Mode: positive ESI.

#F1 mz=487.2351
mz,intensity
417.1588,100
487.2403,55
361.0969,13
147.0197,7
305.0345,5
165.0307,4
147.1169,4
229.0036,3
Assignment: Ion C24H41O6P2+, likely [M+H]+ of C24H40O6P2; structure open. Retention 5.1 min.
Peaks:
m/z 305.0345 C11H15O6P2+
m/z 361.0969 C15H23O6P2+
m/z 417.1588 C19H31O6P2+
m/z 487.2403 C24H41O6P2+ precursor
Chance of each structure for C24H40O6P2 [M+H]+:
CC(C)(C)COP1OCC2(CO1)COP(Oc1ccc(C(C)(C)C)cc1C(C)(C)C)OC2 (in silico): 20%
not listed: 80%

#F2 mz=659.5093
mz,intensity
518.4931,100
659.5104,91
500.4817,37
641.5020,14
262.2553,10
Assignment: A weak lead: PE-Cer 34:2;O2, C36H71N2O6P, [M+H]+. Retention 5.4 min.
Peaks:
m/z 262.2553 C18H32N+
m/z 518.4931 C34H64NO2+
m/z 641.5020 C36H70N2O5P+
m/z 659.5104 C36H72N2O6P+ precursor

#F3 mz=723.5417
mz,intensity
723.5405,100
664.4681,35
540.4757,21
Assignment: A weak lead: SM 34:2;O2, C39H77N2O6P, [M+Na]+. Retention 5.2 min.
Peaks:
m/z 664.4681 C36H68NNaO6P+
m/z 723.5405 C39H77N2NaO6P+ precursor

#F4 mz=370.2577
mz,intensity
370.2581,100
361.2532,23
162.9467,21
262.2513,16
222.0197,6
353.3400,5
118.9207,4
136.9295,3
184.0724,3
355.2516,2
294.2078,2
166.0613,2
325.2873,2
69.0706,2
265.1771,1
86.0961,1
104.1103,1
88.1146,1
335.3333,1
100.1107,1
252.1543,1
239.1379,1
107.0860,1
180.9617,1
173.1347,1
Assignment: Small ions: 86.0961 C5H12N+, 69.0706 C5H9+. Retention 5.2 min.

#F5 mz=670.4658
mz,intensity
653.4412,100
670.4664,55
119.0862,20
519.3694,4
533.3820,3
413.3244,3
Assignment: Ion C40H64NO7+, likely [M+NH4]+ of C40H60O7; structure open. Retention 5.4 min.
Peaks:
m/z 119.0862 C9H11+
m/z 519.3694 C31H51O6+
m/z 653.4412 C40H61O7+
m/z 670.4664 C40H64NO7+ precursor
Chance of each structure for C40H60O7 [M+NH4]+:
CCCCCCCCCCCCCCCCCC(=O)OCC(O)C1OC(c2ccc(C)cc2)OC2COC(c3ccc(C)cc3)OC21: 30%
CCCCCCCCCCCCCCCCCC(=O)OCC(O)C1OC(c2ccc(C)c(C)c2)OC2COC(c3ccccc3)OC21 (in silico): 3%
CCCCCCCCCCCCCCCC(=O)OCC(O)C1OC(c2ccc(CC)cc2)OC2COC(c3ccc(CC)cc3)OC21 (in silico): 3%
not listed: 64%

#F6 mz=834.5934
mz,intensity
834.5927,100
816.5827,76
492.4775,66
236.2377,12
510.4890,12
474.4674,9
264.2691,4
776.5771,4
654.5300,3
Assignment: A weak lead: Hex2Cer 32:1;O2, C44H83NO13, [M+H]+. Retention 5.2 min.
Peaks:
m/z 236.2377 C16H30N+
m/z 264.2691 C18H34N+
m/z 474.4674 C32H60NO+
m/z 492.4775 C32H62NO2+
m/z 510.4890 C32H64NO3+
m/z 654.5300 C38H72NO7+
m/z 816.5827 C44H82NO12+
m/z 834.5927 C44H84NO13+ precursor

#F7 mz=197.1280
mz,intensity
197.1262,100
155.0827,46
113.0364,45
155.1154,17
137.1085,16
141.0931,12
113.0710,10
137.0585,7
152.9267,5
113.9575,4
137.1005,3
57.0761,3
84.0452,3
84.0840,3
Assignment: Small ions: 137.1085 C8H13N2+, 113.0710 C5H9N2O+, 84.0452 C4H6NO+. Retention 5.1 min.

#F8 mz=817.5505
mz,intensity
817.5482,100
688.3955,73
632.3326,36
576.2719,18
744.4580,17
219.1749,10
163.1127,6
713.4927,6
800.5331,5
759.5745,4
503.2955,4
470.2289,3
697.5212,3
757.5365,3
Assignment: Ion formula probably C48H73N4O7+. This scan alone may not settle the call. Retention 5.1 min.
Peaks:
m/z 163.1127 C11H15O+
m/z 219.1749 C15H23O+
m/z 470.2289 C25H32N3O6+
m/z 576.2719 C32H38N3O7+
m/z 632.3326 C36H46N3O7+
m/z 688.3955 C40H54N3O7+
m/z 713.4927 C45H65N2O5+
m/z 744.4580 C44H62N3O7+
m/z 817.5482 C48H73N4O7+ precursor

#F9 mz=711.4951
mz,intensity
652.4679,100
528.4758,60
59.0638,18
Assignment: Ion formula probably C42H67N2O7+. Another ion of the same compound would help confirm this. Retention 5.4 min.
Peaks:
m/z 652.4679 C41H64O6+•

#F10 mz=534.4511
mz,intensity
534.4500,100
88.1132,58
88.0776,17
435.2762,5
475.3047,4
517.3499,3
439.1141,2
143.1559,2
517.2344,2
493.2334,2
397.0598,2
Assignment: Ion formula probably C33H60NO4+. This scan alone may not settle the call. Retention 5.4 min.
Peaks:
m/z 88.1132 C5H14N+
m/z 534.4500 C33H60NO4+ precursor

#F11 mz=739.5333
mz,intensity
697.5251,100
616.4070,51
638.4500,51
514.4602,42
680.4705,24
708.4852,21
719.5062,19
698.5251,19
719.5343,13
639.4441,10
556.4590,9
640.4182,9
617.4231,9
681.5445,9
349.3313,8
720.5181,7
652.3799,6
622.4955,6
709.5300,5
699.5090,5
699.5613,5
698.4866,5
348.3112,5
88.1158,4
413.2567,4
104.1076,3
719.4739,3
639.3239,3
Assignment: Ion C39H77N2NaO7P+, likely [M+Na]+ of C39H77N2O7P; structure open. This scan alone may not settle the call. Retention 5.0 min.
Peaks:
m/z 348.3112 C19H42NO4+
m/z 638.4500 C34H66NNaO6P+
m/z 697.5251 C37H75N2NaO6P+
m/z 709.5300 C38H75N2NaO6P+

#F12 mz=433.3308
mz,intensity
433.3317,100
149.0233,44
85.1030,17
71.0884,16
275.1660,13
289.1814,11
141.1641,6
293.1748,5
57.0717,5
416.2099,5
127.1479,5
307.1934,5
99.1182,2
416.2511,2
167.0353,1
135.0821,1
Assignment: Ion C27H45O4+, likely [M+H]+ of C27H44O4; structure open. Class: Benzene and substituted derivatives. Retention 5.1 min.
Peaks:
m/z 127.1479 C9H19+
m/z 141.1641 C10H21+
m/z 149.0233 C8H5O3+
m/z 275.1660 C17H23O3+
m/z 289.1814 C18H25O3+
m/z 293.1748 C17H25O4+
m/z 433.3317 C27H45O4+ precursor
Chance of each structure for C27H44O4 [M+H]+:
2-O-decyl 1-O-nonyl benzene-1,2-dicarboxylate, CCCCCCCCCCOC(=O)c1ccccc1C(=O)OCCCCCCCCC: 30%
CC(C)CCCCCCCOC(=O)c1ccccc1C(=O)OCCCCCCC(C)C: 3%
CC(CCCOC(=O)c1ccccc1C(=O)OCCC(C)CC(C)(C)C)CC(C)(C)C (in silico): 3%
not listed: 64%

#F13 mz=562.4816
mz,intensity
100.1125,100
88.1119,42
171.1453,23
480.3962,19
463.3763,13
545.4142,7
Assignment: Small ions: 100.1125 C6H14N+, 88.1119 C5H14N+. Tentative formulas, best first: C35H64NO4+ 0.39. Retention 5.0 min.

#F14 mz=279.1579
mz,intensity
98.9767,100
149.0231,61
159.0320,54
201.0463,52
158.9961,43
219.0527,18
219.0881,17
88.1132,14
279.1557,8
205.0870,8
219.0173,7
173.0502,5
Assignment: Ion formula probably C16H23O4+. Possibly formed in the source. Some main peaks are unassigned, so the spectrum may be mixed. Retention 5.4 min.

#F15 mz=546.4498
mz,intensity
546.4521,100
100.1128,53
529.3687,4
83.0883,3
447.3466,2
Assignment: Ion formula probably C34H60NO4+. This scan alone may not settle the call. Retention 5.3 min.
Peaks:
m/z 100.1128 C6H14N+
m/z 546.4521 C34H60NO4+ precursor

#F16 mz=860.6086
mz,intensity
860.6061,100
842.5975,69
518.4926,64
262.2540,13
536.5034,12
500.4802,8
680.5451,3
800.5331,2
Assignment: A weak lead: Hex2Cer 34:2;O2, C46H85NO13, [M+H]+. Retention 5.3 min.
Peaks:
m/z 262.2540 C18H32N+
m/z 518.4926 C34H64NO2+
m/z 536.5034 C34H66NO3+
m/z 842.5975 C46H84NO12+
m/z 860.6061 C46H86NO13+ precursor

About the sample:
Organism or sample type: Homo sapiens
Study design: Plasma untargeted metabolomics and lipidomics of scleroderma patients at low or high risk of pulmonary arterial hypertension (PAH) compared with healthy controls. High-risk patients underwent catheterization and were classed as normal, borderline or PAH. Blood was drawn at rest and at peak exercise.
This injection: clinical group: scleroderma with PAH; treatment: rest; material: plasma; method: reversed-phase LC-MS, positive mode, QTOF
Dataset: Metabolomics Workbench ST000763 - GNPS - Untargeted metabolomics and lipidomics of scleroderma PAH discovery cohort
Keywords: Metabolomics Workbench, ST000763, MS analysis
